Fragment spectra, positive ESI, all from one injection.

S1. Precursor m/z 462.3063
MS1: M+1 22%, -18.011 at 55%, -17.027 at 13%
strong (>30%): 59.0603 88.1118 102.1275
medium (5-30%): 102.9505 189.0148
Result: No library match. Formula: undetermined. Fragments with one fitting formula: 102.1275 C6H16N+, 88.1118 C5H14N+, 59.0603 C2H7N2+. Retention time: 1127 s. Collision energy 30.

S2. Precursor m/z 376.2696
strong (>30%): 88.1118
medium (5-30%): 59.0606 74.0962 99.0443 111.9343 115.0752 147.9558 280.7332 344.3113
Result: Tentative composition C19H38NO6+. A better scan would help confirm this. Estimated probability 0.88. The spectrum may be mixed. Retention time: 1124 s. Collision energy 30.
Assigned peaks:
- 74.0962: C4H12N+
- 88.1118: C5H14N+
- 99.0443: C5H7O2+
- 115.0752: C6H11O2+

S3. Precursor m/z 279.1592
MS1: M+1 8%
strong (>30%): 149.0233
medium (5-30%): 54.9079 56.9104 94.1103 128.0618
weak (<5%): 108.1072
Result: Tentative composition C16H23O4+. Class: Benzene and substituted derivatives. Estimated probability 0.82. Retention time: 1125 s. Collision energy 30.
Assigned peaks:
- 149.0233: C8H5O3+
Chance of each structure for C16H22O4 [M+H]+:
- 0.14 Dibutyl phthalate, CCCCOC(=O)c1ccccc1C(=O)OCCCC
- 0.04 Diisobutyl phthalate, CC(C)COC(=O)c1ccccc1C(=O)OCC(C)C
- 0.04 Octyl hydrogen phthalate, CCCCCCCCOC(=O)c1ccccc1C(=O)O
- 0.78 something else

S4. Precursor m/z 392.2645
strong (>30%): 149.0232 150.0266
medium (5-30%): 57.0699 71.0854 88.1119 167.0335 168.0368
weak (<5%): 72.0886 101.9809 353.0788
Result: Tentative composition C19H38NO7+. This ion alone may not settle the call. Estimated probability 0.66. The spectrum may be mixed. Retention time: 1127 s. Collision energy 30.
Assigned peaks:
- 57.0699: C4H9+
- 71.0854: C5H11+
- 88.1119: C5H14N+
- 149.0232: C8H5O3+
- 167.0335: C8H7O4+

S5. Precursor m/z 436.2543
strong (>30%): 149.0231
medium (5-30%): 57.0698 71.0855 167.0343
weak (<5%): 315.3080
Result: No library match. Formula: undetermined. Fragments with one fitting formula: 71.0855 C5H11+, 57.0698 C4H9+. The spectrum may be mixed. Retention time: 1126 s. Collision energy 30.

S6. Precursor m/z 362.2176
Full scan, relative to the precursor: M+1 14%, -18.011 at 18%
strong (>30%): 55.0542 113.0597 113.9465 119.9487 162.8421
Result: Tentative composition C17H32NO7+. A better scan would help confirm this. Some main peaks are unassigned, so the spectrum may be mixed. Retention time: 1124 s. Collision energy 30.

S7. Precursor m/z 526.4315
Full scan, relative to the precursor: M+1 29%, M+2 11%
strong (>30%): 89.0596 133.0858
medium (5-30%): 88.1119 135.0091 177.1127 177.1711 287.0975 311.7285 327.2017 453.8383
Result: C27H60NO8+; most likely C27H56O8 as [M+NH4]+. No structure assigned. Class: Organooxygen compounds. Estimated probability 0.85. Retention time: 1127 s. Collision energy 30.
Assigned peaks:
- 327.2017: C14H31O8+
Chance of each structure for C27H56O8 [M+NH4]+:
- 0.26 CCCCCCCCCCCCCOCCOCCOCCOCCOCCOCCOCCO
- 0.06 CCCCCCCCCCCC(C)OCCOCCOCCOCCOCCOCCOCCO (in silico)
- 0.68 something else

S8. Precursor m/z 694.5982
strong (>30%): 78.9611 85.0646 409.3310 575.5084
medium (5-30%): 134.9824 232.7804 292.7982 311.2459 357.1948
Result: Ion formula C42H80NO6+; adduct and structure open. A better scan would help confirm this. The spectrum may be mixed. Retention time: 1124 s. Collision energy 30.

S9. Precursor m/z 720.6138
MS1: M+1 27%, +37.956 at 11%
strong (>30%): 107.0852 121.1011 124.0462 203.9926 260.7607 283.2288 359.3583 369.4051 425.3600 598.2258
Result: Ion formula C44H82NO6+; adduct and structure open. A better scan would help confirm this. Retention time: 1124 s. Collision energy 30.

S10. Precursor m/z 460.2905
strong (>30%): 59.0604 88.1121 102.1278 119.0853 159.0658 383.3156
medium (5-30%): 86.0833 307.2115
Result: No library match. Formula: undetermined. Fragments with one fitting formula: 159.0658 C8H7N4+, 119.0853 C9H11+, 102.1278 C6H16N+, 88.1121 C5H14N+, 59.0604 C2H7N2+. The spectrum may be mixed. Retention time: 1128 s. Collision energy 30.

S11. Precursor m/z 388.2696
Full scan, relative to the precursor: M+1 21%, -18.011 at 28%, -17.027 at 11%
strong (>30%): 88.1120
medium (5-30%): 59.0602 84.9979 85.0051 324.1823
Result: Tentative composition C20H38NO6+. A better scan would help confirm this. Estimated probability 0.77. Retention time: 1127 s. Collision energy 30.
Assigned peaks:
- 88.1120: C5H14N+

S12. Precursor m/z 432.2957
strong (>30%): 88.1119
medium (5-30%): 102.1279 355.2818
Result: Tentative composition C22H42NO7+. Estimated probability 0.69. The spectrum may be mixed. Retention time: 1127 s. Collision energy 30.
Assigned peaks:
- 88.1119: C5H14N+
- 102.1279: C6H16N+
Chance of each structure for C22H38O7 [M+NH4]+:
- 0.30 Ascorbyl palmitate, CCCCCCCCCCCCCCCC(=O)OCC(O)C1OC(=O)C(O)=C1O
- 0.70 something else

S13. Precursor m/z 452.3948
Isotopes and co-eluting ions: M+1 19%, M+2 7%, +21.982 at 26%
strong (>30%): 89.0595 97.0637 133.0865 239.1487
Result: [M+NH4]+ of C24H50O6; a weak lead is CCCCCCCCCCCCCCOCCOCCOCCOCCOCCO or something close to it. Class: Organooxygen compounds. Estimated probability 0.54. Retention time: 1123 s. Collision energy 30.
Assigned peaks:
- 97.0637: C6H9O+
- 239.1487: C10H23O6+
Chance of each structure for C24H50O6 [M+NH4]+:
- 0.54 CCCCCCCCCCCCCCOCCOCCOCCOCCOCCO
- 0.46 something else

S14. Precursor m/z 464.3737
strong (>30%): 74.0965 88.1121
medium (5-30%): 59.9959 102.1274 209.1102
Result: Ion formula C28H50NO4+; adduct and structure open. A better scan would help confirm this. Estimated probability 0.96. The spectrum may be mixed. Retention time: 1126 s. Collision energy 30.
Assigned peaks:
- 74.0965: C4H12N+
- 88.1121: C5H14N+
- 102.1274: C6H16N+

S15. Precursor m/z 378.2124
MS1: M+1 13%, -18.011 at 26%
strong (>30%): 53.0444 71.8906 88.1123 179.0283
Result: Ion formula C17H32NO8+; adduct and structure open. A better scan would help confirm this. Some main peaks are unassigned, so the spectrum may be mixed. Retention time: 1124 s. Collision energy 30.

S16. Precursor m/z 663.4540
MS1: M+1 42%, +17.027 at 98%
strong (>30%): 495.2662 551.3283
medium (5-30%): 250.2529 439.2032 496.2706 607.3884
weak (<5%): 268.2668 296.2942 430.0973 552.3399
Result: Likely Tris(2,4-di-tert-butylphenyl)phosphate, CC(C)(C)c1ccc(OP(=O)(Oc2ccc(C(C)(C)C)cc2C(C)(C)C)Oc2ccc(C(C)(C)C)cc2C(C)(C)C)c(C(C)(C)C)c1 (C42H63O4P, [M+H]+). Class: Organic phosphoric acids and derivatives. Estimated probability 0.80. Retention time: 1128 s. Collision energy 30.
Assigned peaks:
- 439.2032: C26H32O4P+
- 495.2662: C30H40O4P+
- 551.3283: C34H48O4P+
- 607.3884: C38H56O4P+ (loss of C4H8)
Chance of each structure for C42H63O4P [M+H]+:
- 0.80 Tris(2,4-di-tert-butylphenyl)phosphate, CC(C)(C)c1ccc(OP(=O)(Oc2ccc(C(C)(C)C)cc2C(C)(C)C)Oc2ccc(C(C)(C)C)cc2C(C)(C)C)c(C(C)(C)C)c1
- 0.20 something else

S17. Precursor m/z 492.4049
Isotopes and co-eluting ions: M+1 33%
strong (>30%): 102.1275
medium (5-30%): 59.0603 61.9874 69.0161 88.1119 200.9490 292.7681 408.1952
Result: Tentative composition C30H54NO4+. Estimated probability 0.65. Retention time: 1124 s. Collision energy 30.
Assigned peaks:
- 88.1119: C5H14N+
- 102.1275: C6H16N+

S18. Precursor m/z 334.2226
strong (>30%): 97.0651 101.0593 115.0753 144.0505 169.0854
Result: Ion formula C16H32NO6+; adduct and structure open. A better scan would help confirm this. Estimated probability 0.93. The spectrum may be mixed. Retention time: 1126 s. Collision energy 30.
Assigned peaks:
- 97.0651: C6H9O+
- 101.0593: C5H9O2+
- 115.0753: C6H11O2+
- 169.0854: C9H13O3+

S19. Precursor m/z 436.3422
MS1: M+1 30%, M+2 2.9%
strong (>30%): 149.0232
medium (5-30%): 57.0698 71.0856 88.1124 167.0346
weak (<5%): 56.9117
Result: C26H46NO4+; most likely C26H42O4 as [M+NH4]+. No structure assigned. Class: Benzene and substituted derivatives. Estimated probability 0.93. Retention time: 1128 s. Collision energy 30.
Assigned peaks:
- 57.0698: C4H9+
- 71.0856: C5H11+
- 149.0232: C8H5O3+
- 167.0346: C8H7O4+
Chance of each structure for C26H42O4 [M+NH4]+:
- 0.11 Dinonyl phthalate, CCCCCCCCCOC(=O)c1ccccc1C(=O)OCCCCCCCCC
- 0.05 Octyl decyl phthalate, CCCCCCCCCCOC(=O)c1ccccc1C(=O)OCCCCCCCC
- 0.04 1-O-heptyl 2-O-undecyl benzene-1,2-dicarboxylate, CCCCCCCCCCCOC(=O)c1ccccc1C(=O)OCCCCCCC
- 0.03 bis(2-ethylheptyl) benzene-1,2-dicarboxylate, CCCCCC(CC)COC(=O)c1ccccc1C(=O)OCC(CC)CCCCC
- 0.77 something else

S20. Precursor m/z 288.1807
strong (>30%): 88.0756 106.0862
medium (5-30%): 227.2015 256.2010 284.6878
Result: Tentative composition C14H26NO5+. This ion alone may not settle the call. Estimated probability 0.81. The spectrum may be mixed. Retention time: 1125 s. Collision energy 30.
Assigned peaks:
- 88.0756: C4H10NO+
- 106.0862: C4H12NO2+

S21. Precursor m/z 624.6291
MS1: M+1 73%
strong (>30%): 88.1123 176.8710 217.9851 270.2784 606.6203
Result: Tentative composition C40H82NO3+. Retention time: 1126 s. Collision energy 30.

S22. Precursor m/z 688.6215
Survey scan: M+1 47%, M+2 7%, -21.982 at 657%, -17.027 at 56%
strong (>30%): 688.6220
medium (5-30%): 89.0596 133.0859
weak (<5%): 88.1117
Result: C42H83NNaO4+; most likely C42H83NO4 as [M+Na]+. No structure assigned. Estimated probability 0.78. Retention time: 1128 s. Collision energy 30.
Assigned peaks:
- 88.1117: C5H14N+
- 688.6220: precursor

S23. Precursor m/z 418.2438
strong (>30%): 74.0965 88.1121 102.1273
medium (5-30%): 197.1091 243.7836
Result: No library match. Formula: undetermined. Fragments with one fitting formula: 102.1273 C6H16N+, 88.1121 C5H14N+, 74.0965 C4H12N+. The spectrum may be mixed. Retention time: 1127 s. Collision energy 30.

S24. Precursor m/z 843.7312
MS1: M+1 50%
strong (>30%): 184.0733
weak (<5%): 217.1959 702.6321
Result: Likely the lipid SM 44:1;O2 (C49H99N2O6P, [M+H]+). Estimated probability 0.86. Retention time: 1127 s. Collision energy 30.
Assigned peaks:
- 184.0733: C5H15NO4P+

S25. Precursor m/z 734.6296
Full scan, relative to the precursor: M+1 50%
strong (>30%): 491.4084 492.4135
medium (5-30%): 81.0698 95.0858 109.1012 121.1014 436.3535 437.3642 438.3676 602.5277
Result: Ion formula C45H84NO6+; adduct and structure open. Class: Glycerolipids. Estimated probability 1.00. Retention time: 1128 s. Collision energy 30.
Assigned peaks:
- 81.0698: C6H9+
- 95.0858: C7H11+
- 109.1012: C8H13+
- 121.1014: C9H13+
- 436.3535: C27H48O4+•
- 491.4084: C31H55O4+
- 602.5277: C42H68NO+

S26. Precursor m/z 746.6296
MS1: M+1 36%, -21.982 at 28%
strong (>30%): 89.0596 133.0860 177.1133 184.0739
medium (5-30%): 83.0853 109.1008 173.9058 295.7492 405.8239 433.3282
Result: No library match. Formula: undetermined. Fragments with one fitting formula: 133.0860 C6H13O3+, 109.1008 C8H13+, 89.0596 C4H9O2+, 83.0853 C6H11+. Retention time: 1128 s. Collision energy 30.

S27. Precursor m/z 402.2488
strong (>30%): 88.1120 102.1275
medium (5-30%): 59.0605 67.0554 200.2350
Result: Tentative composition C20H36NO7+. A better scan would help confirm this. Estimated probability 0.81. The spectrum may be mixed. Retention time: 1124 s. Collision energy 30.
Assigned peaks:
- 88.1120: C5H14N+
- 102.1275: C6H16N+

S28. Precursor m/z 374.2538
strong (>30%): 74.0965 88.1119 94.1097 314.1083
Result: Tentative composition C19H36NO6+. A better scan would help confirm this. Estimated probability 0.88. The spectrum may be mixed. Retention time: 1126 s. Collision energy 30.
Assigned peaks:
- 74.0965: C4H12N+
- 88.1119: C5H14N+

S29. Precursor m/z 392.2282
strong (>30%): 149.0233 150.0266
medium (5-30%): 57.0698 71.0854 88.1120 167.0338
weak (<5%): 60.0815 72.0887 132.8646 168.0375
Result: Tentative composition C18H34NO8+. This ion alone may not settle the call. Estimated probability 0.52. The spectrum may be mixed. Retention time: 1126 s. Collision energy 30.
Assigned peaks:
- 57.0698: C4H9+
- 71.0854: C5H11+
- 88.1120: C5H14N+
- 149.0233: C8H5O3+
- 167.0338: C8H7O4+

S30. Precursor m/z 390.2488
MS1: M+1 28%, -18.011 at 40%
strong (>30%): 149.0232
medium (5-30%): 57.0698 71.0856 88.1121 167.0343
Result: Tentative composition C19H36NO7+. This ion alone may not settle the call. Estimated probability 0.60. Retention time: 1127 s. Collision energy 30.
Assigned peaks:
- 57.0698: C4H9+
- 71.0856: C5H11+
- 88.1121: C5H14N+
- 149.0232: C8H5O3+
- 167.0343: C8H7O4+

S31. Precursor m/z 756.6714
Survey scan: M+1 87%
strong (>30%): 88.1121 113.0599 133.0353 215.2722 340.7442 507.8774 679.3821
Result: Tentative composition C45H90NO7+. A better scan would help confirm this. Estimated probability 0.69. Retention time: 1124 s. Collision energy 30.
Assigned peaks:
- 113.0599: C6H9O2+

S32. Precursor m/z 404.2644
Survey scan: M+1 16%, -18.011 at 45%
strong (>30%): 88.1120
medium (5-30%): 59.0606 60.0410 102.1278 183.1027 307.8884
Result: Tentative composition C20H38NO7+. A better scan would help confirm this. Estimated probability 0.88. Retention time: 1128 s. Collision energy 30.
Assigned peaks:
- 88.1120: C5H14N+
- 102.1278: C6H16N+

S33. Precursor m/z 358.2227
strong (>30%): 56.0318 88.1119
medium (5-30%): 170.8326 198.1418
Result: Tentative composition C18H32NO6+. A better scan would help confirm this. Estimated probability 0.76. The spectrum may be mixed. Retention time: 1128 s. Collision energy 30.
Assigned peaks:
- 88.1119: C5H14N+

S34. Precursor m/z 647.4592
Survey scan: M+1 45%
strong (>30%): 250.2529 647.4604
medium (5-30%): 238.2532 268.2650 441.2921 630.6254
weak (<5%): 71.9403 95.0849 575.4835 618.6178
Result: Tentative composition C42H64O3P+. A better scan would help confirm this. Some main peaks are unassigned, so the spectrum may be mixed. Retention time: 1124 s. Collision energy 30.

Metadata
MS platform: Thermo Orbitrap ID-X Tribrid
Sample: run type: pooled QC; method: positive mode lipidomics, C18; chromatography: Reversed phase; Thermo Accucore Vanquish C18+ UHPLC (100 x 2.1mm, 1.5um); material: Worms
Project: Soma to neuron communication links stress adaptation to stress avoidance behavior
